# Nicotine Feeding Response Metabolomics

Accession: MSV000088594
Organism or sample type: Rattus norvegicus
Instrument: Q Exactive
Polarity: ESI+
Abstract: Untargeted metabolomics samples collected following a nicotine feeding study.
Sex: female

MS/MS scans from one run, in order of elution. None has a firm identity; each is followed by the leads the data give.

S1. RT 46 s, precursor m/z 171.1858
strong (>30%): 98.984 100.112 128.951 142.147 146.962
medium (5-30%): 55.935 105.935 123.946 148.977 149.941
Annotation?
Likely formula C10H22N2 ([M+H]+, ion C10H23N2+). Some main peaks are unassigned, so the spectrum may be mixed.

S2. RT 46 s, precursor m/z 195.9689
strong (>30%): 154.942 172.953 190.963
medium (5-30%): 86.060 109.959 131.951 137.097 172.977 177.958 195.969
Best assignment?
Reads as inorganic or metal-containing ion. Estimated probability 0.80.

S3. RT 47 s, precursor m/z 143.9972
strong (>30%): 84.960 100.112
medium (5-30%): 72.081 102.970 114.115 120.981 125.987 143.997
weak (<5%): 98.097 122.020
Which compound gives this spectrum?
Formula: undetermined. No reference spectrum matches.

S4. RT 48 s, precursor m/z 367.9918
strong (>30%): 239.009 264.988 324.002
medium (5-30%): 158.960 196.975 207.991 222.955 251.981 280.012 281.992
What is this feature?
Reads as metal adduct ion. Estimated probability 0.78.

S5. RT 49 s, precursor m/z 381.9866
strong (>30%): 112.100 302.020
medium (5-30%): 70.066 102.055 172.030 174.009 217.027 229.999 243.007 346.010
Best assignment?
Reads as iron adduct ion (FeC13H12NO9+). Estimated probability 0.62.

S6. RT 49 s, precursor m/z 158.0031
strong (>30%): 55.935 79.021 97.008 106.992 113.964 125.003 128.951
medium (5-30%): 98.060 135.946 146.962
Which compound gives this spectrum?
Formula: undetermined. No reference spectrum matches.

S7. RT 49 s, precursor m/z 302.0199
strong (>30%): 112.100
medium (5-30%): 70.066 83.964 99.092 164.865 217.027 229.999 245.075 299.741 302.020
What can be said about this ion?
Low-mass fragments fit 99.092 C5H11N2+, 70.066 C4H8N+. Commonly read as 70.066 (proline immonium), though other structures fit. Formula: undetermined. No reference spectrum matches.

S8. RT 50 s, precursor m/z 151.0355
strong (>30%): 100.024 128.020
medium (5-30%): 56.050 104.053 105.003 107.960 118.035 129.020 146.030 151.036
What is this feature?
Reads as magnesium adduct ion (MgC5H7N2O2+). This scan alone may not settle the call. Estimated probability 0.77.

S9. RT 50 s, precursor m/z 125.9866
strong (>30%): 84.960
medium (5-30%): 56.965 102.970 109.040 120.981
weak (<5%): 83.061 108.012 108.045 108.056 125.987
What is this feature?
Reads as calcium adduct ion (CaC3H4NO2+). Estimated probability 0.65.

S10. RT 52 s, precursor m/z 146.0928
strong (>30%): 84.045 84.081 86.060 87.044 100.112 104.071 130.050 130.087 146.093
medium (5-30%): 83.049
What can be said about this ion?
Likely formula C5H11N3O2 ([M+H]+, ion C5H12N3O2+).

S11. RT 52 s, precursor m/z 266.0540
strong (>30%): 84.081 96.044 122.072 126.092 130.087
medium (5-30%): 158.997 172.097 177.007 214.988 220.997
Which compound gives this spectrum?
Precursor loses C2H7N to 220.997. Low-mass fragments fit 130.087 C6H12NO2+, 122.072 C6H8N3+, 96.044 C5H6NO+, 84.081 C5H10N+. Commonly read as 84.081 (lysine or pipecolate immonium), though other structures fit. Tentative formulas, best first: C7H13N3O6P+ (score 0.18, explains 51%). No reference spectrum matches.

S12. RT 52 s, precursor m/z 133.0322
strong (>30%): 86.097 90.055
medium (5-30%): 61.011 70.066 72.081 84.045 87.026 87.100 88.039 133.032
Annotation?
Precursor loses CH2O2 to 87.026. Formula: undetermined. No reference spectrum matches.

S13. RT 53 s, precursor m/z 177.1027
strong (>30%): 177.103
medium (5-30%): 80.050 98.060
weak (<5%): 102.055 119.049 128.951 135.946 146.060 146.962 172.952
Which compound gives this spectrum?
Precursor loses CH5N to 146.060. Tentative formulas, best first: C10H13N2O+ (score 0.71, explains 54%). Top candidate: [M+H]+ of C10H12N2O. Under C10H13N2O+: fragment formulas: 146.060 C9H8NO+, 119.049 C8H7O+, 98.060 C5H8NO+, 80.050 C5H6N+. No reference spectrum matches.

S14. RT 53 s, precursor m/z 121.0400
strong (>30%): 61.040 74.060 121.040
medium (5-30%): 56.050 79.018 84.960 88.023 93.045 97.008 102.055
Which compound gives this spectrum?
Tentative composition C6H5N2O+.

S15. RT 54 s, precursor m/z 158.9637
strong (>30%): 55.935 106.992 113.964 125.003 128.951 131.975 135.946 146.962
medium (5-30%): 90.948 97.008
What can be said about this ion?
Reads as inorganic or metal-containing ion. Estimated probability 0.80.

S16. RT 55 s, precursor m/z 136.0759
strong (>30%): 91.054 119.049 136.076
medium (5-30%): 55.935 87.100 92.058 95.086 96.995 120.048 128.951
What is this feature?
Ion formula C8H10NO+; adduct and structure open. This scan alone may not settle the call. Estimated probability 0.98.
Annotated peaks: m/z 91.054 C7H7+ loss of CH3NO; m/z 119.049 C8H7O+ loss of NH3; m/z 136.076 C8H10NO+ precursor

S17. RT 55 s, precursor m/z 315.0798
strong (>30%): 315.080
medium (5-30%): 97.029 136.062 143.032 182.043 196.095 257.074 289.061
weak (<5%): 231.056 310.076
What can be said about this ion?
Ion formula C10H16N2NaO8+; adduct and structure open. Estimated probability 0.99.
Annotated peaks: m/z 97.029 C5H5O2+; m/z 143.032 C4H8NaO4+ loss of C6H8N2O4; m/z 182.043 C6H9NNaO4+ loss of C4H7NO4; m/z 196.095 C8H15NNaO3+ loss of C2HNO5; m/z 257.074 C8H14N2NaO6+ loss of C2H2O2; m/z 315.080 C10H16N2NaO8+ precursor

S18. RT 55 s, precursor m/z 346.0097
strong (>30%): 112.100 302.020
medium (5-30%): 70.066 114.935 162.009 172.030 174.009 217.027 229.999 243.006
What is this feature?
Precursor loses CO2 to 302.020. Low-mass fragments fit 70.066 C4H8N+. Commonly read as 70.066 (proline immonium), though other structures fit. Formula: undetermined. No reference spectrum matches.

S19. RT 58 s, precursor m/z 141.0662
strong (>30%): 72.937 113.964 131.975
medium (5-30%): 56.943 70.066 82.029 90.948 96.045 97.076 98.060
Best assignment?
Tentative composition C6H9N2O2+. Some main peaks are unassigned, so the spectrum may be mixed.

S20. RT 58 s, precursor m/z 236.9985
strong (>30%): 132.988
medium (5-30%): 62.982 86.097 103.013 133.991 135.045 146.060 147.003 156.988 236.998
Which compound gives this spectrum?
Reads as inorganic or metal-containing ion. Estimated probability 0.80.

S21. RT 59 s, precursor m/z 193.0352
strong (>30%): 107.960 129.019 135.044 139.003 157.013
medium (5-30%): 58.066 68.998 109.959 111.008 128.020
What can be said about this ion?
Likely Citric acid, O=C(O)CC(O)(CC(=O)O)C(=O)O (C6H8O7, [M+H]+). This scan alone may not settle the call. Estimated probability 0.80.
Chance of each structure for C6H8O7 [M+H]+: Citric acid, O=C(O)CC(O)(CC(=O)O)C(=O)O, p=0.80; other, p=0.20
Annotated peaks: m/z 68.998 C3HO2+ loss of C3H8O5; m/z 111.008 C5H3O3+ loss of CH6O4; m/z 129.019 C5H5O4+ loss of CH2O2 + H2O; m/z 157.013 C6H5O5+ loss of 2 H2O

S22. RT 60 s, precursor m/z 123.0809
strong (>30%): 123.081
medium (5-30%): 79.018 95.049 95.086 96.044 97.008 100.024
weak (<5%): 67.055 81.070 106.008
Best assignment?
Likely formula C8H10O ([M+H]+, ion C8H11O+).

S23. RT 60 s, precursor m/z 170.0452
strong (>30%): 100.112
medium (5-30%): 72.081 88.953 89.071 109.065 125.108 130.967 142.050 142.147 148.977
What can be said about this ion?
Tentative composition C7H8NO4+. Another ion of the same compound would help confirm this. Some main peaks are unassigned, so the spectrum may be mixed.

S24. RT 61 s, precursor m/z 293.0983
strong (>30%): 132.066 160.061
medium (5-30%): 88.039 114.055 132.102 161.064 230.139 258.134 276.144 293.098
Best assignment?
Likely EDTA, O=C(O)CN(CCN(CC(=O)O)CC(=O)O)CC(=O)O (C10H16N2O8, [M+H]+). Estimated probability 0.85.
Chance of each structure for C10H16N2O8 [M+H]+: EDTA, O=C(O)CN(CCN(CC(=O)O)CC(=O)O)CC(=O)O, p=0.85; other, p=0.15
Annotated peaks: m/z 88.039 C3H6NO2+; m/z 114.055 C5H8NO2+ loss of C5H9NO6; m/z 132.066 C5H10NO3+ loss of C5H7NO5; m/z 132.102 C6H14NO2+ loss of C4H3NO6; m/z 160.061 C6H10NO4+ (piece *CCN(CC(=O)O)CC(=O)O); m/z 293.098 C10H17N2O8+ precursor

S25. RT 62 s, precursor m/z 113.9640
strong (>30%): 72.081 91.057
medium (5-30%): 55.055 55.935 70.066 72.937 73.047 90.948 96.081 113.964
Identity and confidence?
Reads as iron adduct ion (FeC2H4NO+). This scan alone may not settle the call. Estimated probability 0.95.

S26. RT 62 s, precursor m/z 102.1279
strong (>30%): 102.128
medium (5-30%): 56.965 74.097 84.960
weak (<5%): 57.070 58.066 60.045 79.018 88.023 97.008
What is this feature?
Likely formula C6H15N ([M+H]+, ion C6H16N+).

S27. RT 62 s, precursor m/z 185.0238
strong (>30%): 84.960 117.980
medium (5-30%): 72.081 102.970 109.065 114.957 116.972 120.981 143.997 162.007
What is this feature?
Reads as inorganic or metal-containing ion. Estimated probability 0.80.

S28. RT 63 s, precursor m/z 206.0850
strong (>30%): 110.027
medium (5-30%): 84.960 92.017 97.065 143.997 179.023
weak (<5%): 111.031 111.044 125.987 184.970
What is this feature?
Likely formula C8H15NO3S ([M+H]+, ion C8H16NO3S+). Estimated probability 0.80.
Annotated peaks: m/z 92.017 C2H6NOS+ loss of C6H10O2; m/z 97.065 C6H9O+ loss of C2H7NO2S; m/z 110.027 C2H8NO2S+ loss of C6H8O

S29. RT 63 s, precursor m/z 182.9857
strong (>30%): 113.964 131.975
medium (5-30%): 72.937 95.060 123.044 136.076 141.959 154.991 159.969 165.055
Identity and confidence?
Reads as iron adduct ion (FeC5H7N2O2+). Estimated probability 0.77.

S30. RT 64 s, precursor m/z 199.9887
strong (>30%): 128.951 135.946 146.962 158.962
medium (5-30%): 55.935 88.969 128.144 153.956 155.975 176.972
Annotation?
Reads as inorganic or metal-containing ion. Estimated probability 0.80.
